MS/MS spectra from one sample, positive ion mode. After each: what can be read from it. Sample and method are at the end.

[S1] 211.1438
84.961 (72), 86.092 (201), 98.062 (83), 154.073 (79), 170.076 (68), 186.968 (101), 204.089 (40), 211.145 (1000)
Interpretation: Ion formula probably C11H19N2O2+. Retention 241 s.

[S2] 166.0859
79.054 (60) [C6H7+ (loss of C3H5NO2)], 84.958 (363), 93.068 (102), 103.053 (37), 107.050 (65), 120.080 (1000), 120.981 (85), 121.086 (112), 122.034 (65), 123.028 (45), 125.986 (62), 126.055 (57) [C6H8NO2+ (loss of C3H4)], 148.084 (57), 166.083 (159)
Interpretation: Tentatively Phenylalanine, NC(Cc1ccccc1)C(=O)O (C9H11NO2, [M+H]+). Retention 269 s.
Candidates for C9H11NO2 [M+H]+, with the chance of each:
Phenylalanine, NC(Cc1ccccc1)C(=O)O (0.65)
none of these (0.35)

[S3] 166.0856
79.053 (40), 84.957 (54), 102.043 (31), 103.054 (31), 107.048 (47) [C7H7O+ (loss of C2H5NO)], 120.081 (1000), 121.081 (74), 123.095 (42), 131.048 (65) [C9H7O+ (loss of H2O + NH3)], 166.086 (111) [precursor]
Interpretation: Composition C9H12NO2+; not identified further. Retention 370 s.
Candidates, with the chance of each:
Cinnamic acid, O=C(O)C=Cc1ccccc1 as [M+NH4]+ (0.30)
Phenylalanine, NC(Cc1ccccc1)C(=O)O as [M+H]+ (0.08)
none of these (0.62)

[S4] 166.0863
93.072 (51), 103.054 (75) [C8H7+ (loss of CH5NO2)], 120.080 (1000), 121.080 (92), 122.036 (49), 124.087 (37), 131.046 (40), 149.059 (105) [C9H9O2+ (loss of NH3)], 166.086 (473) [precursor]
Interpretation: Likely Phenylalanine, NC(Cc1ccccc1)C(=O)O (C9H11NO2, [M+H]+). Likely class: Carboxylic acids and derivatives. Retention 423 s.
Candidates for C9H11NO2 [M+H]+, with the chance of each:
Phenylalanine, NC(Cc1ccccc1)C(=O)O (0.71)
none of these (0.29)

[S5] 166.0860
103.054 (153) [C8H7+ (loss of CH5NO2)], 120.080 (1000), 121.084 (40), 128.070 (43) [C6H10NO2+ (loss of C3H2)], 132.062 (41), 149.061 (39), 166.086 (263) [precursor]
Interpretation: Likely Phenylalanine, NC(Cc1ccccc1)C(=O)O (C9H11NO2, [M+H]+). This scan alone may not settle the call. Retention 445 s.
Candidates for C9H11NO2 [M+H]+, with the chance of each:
Phenylalanine, NC(Cc1ccccc1)C(=O)O (0.78)
none of these (0.22)

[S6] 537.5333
81.070 (30), 281.295 (135) [C18H37N2+], 282.279 (1000) [C18H36NO+], 283.282 (228), 299.305 (412) [C18H39N2O+], 300.309 (89), 537.533 (425) [precursor]
Interpretation: Tentatively N-[2-(hexadecanoylamino)ethyl]hexadecanamide, CCCCCCCCCCCCCCCC(=O)NCCNC(=O)CCCCCCCCCCCCCCC or a related isomer (C34H68N2O2, [M+H]+). Likely class: Fatty Acyls. This scan alone may not settle the call. Retention 448 s.
Candidates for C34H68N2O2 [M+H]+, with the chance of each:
N-[2-(hexadecanoylamino)ethyl]hexadecanamide, CCCCCCCCCCCCCCCC(=O)NCCNC(=O)CCCCCCCCCCCCCCC (0.63)
none of these (0.37)

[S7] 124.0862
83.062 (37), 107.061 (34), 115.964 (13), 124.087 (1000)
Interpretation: Composition C6H10N3+; not identified further. This scan alone may not settle the call. Retention 499 s.

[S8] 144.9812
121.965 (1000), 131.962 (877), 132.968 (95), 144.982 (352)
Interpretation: Likely inorganic or metal-containing ion. Retention 548 s.

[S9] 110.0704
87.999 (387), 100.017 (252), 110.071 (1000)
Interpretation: Ion formula probably C5H8N3+. This scan alone may not settle the call. Retention 553 s.

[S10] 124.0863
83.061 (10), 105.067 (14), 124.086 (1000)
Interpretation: Composition C6H10N3+; not identified further. This scan alone may not settle the call. Retention 559 s.

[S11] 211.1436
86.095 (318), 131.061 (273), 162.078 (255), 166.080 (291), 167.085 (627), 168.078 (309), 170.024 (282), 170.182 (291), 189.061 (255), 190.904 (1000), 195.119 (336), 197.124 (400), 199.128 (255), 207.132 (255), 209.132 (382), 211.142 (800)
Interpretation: Composition C11H19N2O2+; not identified further. This scan alone may not settle the call. Some main peaks are unassigned, so the spectrum may be mixed. Retention 560 s.

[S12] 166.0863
103.054 (58) [C8H7+ (loss of CH5NO2)], 107.062 (30), 120.080 (1000), 124.085 (55), 125.081 (45), 166.086 (245) [precursor]
Interpretation: Likely Phenylalanine, NC(Cc1ccccc1)C(=O)O (C9H11NO2, [M+H]+). Likely class: Carboxylic acids and derivatives. Retention 567 s.
Candidates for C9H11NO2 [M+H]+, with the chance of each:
Phenylalanine, NC(Cc1ccccc1)C(=O)O (0.72)
none of these (0.28)

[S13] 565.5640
120.985 (32), 193.151 (36), 239.217 (33), 281.295 (380) [C18H37N2+], 282.279 (1000) [C18H36NO+], 283.283 (282), 284.277 (50), 299.306 (435) [C18H39N2O+], 300.303 (102), 309.323 (329) [C20H41N2+], 310.310 (943) [C20H40NO+], 311.311 (231), 311.344 (45), 312.316 (33), 327.339 (485) [C20H43N2O+], 328.338 (213), 505.016 (53), 563.368 (56), 565.565 (641) [precursor]
Interpretation: Likely N-[2-(hexadecanoylamino)ethyl]octadecanamide, CCCCCCCCCCCCCCCCCC(=O)NCCNC(=O)CCCCCCCCCCCCCCC or a close isomer (C36H72N2O2, [M+H]+). Retention 571 s.
Candidates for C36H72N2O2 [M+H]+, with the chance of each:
N-[2-(hexadecanoylamino)ethyl]octadecanamide, CCCCCCCCCCCCCCCCCC(=O)NCCNC(=O)CCCCCCCCCCCCCCC (0.72)
none of these (0.28)

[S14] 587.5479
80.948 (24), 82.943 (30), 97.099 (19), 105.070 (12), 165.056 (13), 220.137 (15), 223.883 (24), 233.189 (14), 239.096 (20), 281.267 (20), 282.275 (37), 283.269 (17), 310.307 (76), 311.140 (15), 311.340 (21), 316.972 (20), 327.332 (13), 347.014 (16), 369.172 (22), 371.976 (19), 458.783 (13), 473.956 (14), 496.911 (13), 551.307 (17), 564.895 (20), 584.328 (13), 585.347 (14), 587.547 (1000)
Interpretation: Composition C36H72N2NaO2+; not identified further. This ion alone may not settle the call. Retention 573 s.

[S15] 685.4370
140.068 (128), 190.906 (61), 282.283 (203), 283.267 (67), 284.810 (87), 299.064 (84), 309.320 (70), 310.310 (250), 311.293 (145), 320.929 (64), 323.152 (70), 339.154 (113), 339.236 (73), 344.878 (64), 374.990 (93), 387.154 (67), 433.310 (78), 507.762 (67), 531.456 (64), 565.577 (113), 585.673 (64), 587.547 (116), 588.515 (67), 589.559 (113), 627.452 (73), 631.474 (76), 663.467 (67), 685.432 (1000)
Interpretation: Ion formula probably C42H63NaO4P+. This scan alone may not settle the call. Retention 576 s.

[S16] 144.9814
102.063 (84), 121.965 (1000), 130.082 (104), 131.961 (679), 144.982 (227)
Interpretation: Ion C2H7ClO3P+, likely [M+H]+ of C2H6ClO3P; structure open. Some main peaks are unassigned, so the spectrum may be mixed. Retention 580 s.

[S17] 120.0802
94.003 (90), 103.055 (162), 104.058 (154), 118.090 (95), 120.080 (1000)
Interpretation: Composition C8H10N+; not identified further. Retention 584 s.

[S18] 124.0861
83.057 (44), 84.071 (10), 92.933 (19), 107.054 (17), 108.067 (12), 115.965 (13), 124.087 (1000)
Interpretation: Composition C6H10N3+; not identified further. This scan alone may not settle the call. Retention 588 s.

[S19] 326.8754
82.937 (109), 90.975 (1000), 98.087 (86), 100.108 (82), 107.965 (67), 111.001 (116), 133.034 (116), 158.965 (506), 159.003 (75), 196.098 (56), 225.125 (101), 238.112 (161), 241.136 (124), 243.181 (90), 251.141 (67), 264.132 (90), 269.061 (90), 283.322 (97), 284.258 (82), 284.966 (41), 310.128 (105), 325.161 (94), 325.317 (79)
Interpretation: Probably not a sample metabolite as such: salt cluster ion, C2H4O4Cl2F3Na3K+. This scan alone may not settle the call. Retention 597 s.

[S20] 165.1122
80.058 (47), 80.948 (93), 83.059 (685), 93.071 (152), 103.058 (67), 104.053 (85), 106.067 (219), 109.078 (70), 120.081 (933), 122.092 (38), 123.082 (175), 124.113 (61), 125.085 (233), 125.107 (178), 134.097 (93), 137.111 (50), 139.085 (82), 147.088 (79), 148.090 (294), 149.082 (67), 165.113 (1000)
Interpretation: Ion formula probably C8H13N4+. This scan alone may not settle the call. Retention 599 s.

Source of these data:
Organism listed for the study: Homo sapiens
Mass spectrometer: maXis
Preparation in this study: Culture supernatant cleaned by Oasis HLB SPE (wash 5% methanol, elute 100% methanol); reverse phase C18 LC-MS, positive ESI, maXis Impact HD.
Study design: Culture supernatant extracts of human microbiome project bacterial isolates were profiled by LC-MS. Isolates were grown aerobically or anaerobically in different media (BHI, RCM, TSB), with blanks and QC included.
Run details: strain: Escherichia coli MS 145-7; medium: brain heart infusion broth; material: culture supernatant; method: C18 reverse phase, positive ESI, maXis Impact HD; setting: aerobic; extract: SPE, 100% methanol elution
Title: HMP cultures full set
Tags: bacteria, cultures, gut
